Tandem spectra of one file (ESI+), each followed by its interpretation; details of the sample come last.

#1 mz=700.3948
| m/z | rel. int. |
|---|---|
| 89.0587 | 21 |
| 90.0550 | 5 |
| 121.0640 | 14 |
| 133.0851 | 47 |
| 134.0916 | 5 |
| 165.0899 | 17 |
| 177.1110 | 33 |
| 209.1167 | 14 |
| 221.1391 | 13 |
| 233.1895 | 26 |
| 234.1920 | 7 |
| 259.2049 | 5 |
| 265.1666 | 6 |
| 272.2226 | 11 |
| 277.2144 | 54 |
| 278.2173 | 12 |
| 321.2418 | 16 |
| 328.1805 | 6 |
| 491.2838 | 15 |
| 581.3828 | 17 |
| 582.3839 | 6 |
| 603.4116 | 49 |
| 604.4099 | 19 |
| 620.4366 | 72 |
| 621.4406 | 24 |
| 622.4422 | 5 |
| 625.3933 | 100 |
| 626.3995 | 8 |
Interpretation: C32H62NO13S+; most likely C32H58O13S as [M+NH4]+. No structure assigned. (p = 0.84). It comes off at 373 s.
Ranked candidates for C32H58O13S [M+NH4]+: CC(C)(C)CC(C)(C)c1ccc(OCCOCCOCCOCCOCCOCCOCCOCCOCCOS(=O)(=O)O)cc1 (in silico), p=12% | CCCCCCCCc1cccc(OCCOCCOCCOCCOCCOCCOCCOCCOCCOS(=O)(=O)O)c1, p=4% | other, p=84%
Fragment ions: 89.0587: C4H9O2+ | 121.0640: C8H9O+ | 133.0851: C6H13O3+ | 165.0899: C10H13O2+ | 177.1110: C8H17O4+ | 209.1167: C12H17O3+ | 221.1391: C13H19NO2+• | 233.1895: C16H25O+ | 259.2049: C18H27O+ | 277.2144: C18H29O2+ | 321.2418: C20H33O3+ | 491.2838: C24H43O10+ | 625.3933: C31H61O10S+

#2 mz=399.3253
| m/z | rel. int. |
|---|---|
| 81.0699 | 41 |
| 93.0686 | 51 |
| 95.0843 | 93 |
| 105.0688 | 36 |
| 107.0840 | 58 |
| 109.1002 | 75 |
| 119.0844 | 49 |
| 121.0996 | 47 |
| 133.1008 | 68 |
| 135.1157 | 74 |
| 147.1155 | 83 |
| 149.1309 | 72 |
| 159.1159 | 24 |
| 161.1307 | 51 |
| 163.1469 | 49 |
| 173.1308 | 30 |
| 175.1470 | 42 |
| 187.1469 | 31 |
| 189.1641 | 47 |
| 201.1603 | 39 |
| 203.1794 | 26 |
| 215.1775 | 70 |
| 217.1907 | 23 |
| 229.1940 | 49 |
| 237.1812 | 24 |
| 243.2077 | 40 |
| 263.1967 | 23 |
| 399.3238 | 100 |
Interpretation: C27H43O2+; most likely C27H46O4 as [M+H-2H2O]+. No structure assigned. (p = 0.74). It comes off at 412 s.
Ranked candidates: 3beta,7beta-Dihydroxy-5beta-cholestan-26-oic acid, CC(CCCC(C)C1CCC2C3C(O)CC4CC(O)CCC4(C)C3CCC12C)C(=O)O as [M+H-2H2O]+, p=21% | 3-hydroxy-5-cholestenoic acid, CC(CCCC(C)C1CCC2C3CC=C4CC(O)CCC4(C)C3CCC12C)C(=O)O as [M+H-H2O]+, p=20% | other, p=59%
Fragment ions: 81.0699: C6H9+ | 93.0686: C7H9+ | 95.0843: C7H11+ | 105.0688: C8H9+ | 107.0840: C8H11+ | 109.1002: C8H13+ | 119.0844: C9H11+ | 121.0996: C9H13+ | 133.1008: C10H13+ | 135.1157: C10H15+ | 147.1155: C11H15+ | 149.1309: C11H17+ | 159.1159: C12H15+ | 161.1307: C12H17+ | 163.1469: C12H19+ | 173.1308: C13H17+ | 175.1470: C13H19+ | 187.1469: C14H19+ | 215.1775: C16H23+ | 229.1940: C17H25+ | 399.3238: precursor

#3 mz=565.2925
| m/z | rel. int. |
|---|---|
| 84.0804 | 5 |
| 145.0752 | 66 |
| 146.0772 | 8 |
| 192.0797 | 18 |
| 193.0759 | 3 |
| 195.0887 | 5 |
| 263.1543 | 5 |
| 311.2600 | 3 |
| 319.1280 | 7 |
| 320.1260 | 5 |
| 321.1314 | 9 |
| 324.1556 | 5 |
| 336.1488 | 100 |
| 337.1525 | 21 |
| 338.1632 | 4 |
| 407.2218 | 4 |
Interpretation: By mass alone: 145.0752 C9H9N2+, 84.0804 C5H10N+. It comes off at 424 s.

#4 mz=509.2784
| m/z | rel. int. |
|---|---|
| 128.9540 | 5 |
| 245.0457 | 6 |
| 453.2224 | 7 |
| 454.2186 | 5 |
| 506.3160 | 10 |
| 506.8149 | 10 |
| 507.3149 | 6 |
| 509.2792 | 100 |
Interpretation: Tentative composition C29H43NaO4P+. Another ion of the same compound would help confirm this. It comes off at 455 s.

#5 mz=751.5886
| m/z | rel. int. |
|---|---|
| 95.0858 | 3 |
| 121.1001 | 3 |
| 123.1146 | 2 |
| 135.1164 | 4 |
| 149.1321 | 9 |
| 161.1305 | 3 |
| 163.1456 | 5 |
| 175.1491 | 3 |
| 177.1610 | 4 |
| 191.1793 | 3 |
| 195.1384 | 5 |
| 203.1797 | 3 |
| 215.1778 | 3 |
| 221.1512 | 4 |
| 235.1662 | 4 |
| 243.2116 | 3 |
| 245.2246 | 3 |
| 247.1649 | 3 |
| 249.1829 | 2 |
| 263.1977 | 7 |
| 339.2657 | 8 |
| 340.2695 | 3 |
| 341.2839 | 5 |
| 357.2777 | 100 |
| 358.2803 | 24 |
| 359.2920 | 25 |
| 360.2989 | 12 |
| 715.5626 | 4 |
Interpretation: [M+H]+ of C48H78O6; a weak lead is CC(CCC(=O)O)C1CCC2C3CCC4CC(OC(=O)CCC(C)C5CCC6C7CCC8CC(O)CCC8(C)C7CC(O)C56C)CCC4(C)C3CCC12C or something close to it. (p = 0.51). It comes off at 576 s.
Ranked candidates for C48H78O6 [M+H]+: CC(CCC(=O)O)C1CCC2C3CCC4CC(OC(=O)CCC(C)C5CCC6C7CC(O)C8CC(O)CCC8(C)C7CCC56C)CCC4(C)C3CCC12C, p=12% | CC(CCC(=O)OC1CCC2(C)C(CCC3C2CC(O)C2(C)C(C(C)CCC(=O)O)CCC32)C1)C1CCC2C3CCC4CC(O)CCC4(C)C3CCC12C, p=9% | CC(CCC(=O)O)C1CCC2C3CCC4CC(OC(=O)CCC(C)C5CCC6C7CCC8CC(O)CCC8(C)C7CC(O)C56C)CCC4(C)C3CCC12C, p=8% | CC(CCC(=O)OC1CCC2(C)C(C1)CC(O)C1C2CCC2(C)C(C(C)CCC(=O)O)CCC12)C1CCC2C3CCC4CC(O)CCC4(C)C3CCC12C (in silico), p=6% | CC(CCC(=O)O)C1CCC2C3CCC4CC(OC(=O)CCC(C)C5CCC6C7C(O)CC8CC(O)CCC8(C)C7CCC56C)CCC4(C)C3CCC12C, p=5% | other, p=60%
Fragment ions: 135.1164: C10H15+ | 149.1321: C11H17+ | 263.1977: C17H27O2+ | 339.2657: C24H35O+ | 357.2777: C24H37O2+ | 359.2920: C24H39O2+ | 360.2989: C24H40O2+• | 715.5626: C48H75O4+

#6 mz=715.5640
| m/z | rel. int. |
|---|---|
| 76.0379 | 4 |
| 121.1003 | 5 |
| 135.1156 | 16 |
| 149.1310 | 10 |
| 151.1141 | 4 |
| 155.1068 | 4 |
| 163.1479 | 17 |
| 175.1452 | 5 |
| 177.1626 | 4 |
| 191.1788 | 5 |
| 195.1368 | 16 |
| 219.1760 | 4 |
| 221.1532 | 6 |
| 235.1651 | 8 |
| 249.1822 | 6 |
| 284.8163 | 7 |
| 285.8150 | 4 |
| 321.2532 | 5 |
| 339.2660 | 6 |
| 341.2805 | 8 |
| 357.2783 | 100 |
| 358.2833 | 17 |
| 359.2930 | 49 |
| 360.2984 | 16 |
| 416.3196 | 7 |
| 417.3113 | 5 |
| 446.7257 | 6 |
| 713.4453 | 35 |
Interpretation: By mass alone: 163.1479 C12H19+, 149.1310 C11H17+, 135.1156 C10H15+, 121.1003 C9H13+. It comes off at 577 s.

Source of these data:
Organism or sample type: Homo sapiens
Mass spectrometer: maXis
Preparation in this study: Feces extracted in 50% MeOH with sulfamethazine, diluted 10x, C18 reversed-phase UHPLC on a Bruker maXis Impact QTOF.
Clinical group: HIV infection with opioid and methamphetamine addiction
Method: C18 RP-UHPLC, Bruker maXis Impact
Extract: 50% methanol
Treatment: no buffer
Material: feces
Data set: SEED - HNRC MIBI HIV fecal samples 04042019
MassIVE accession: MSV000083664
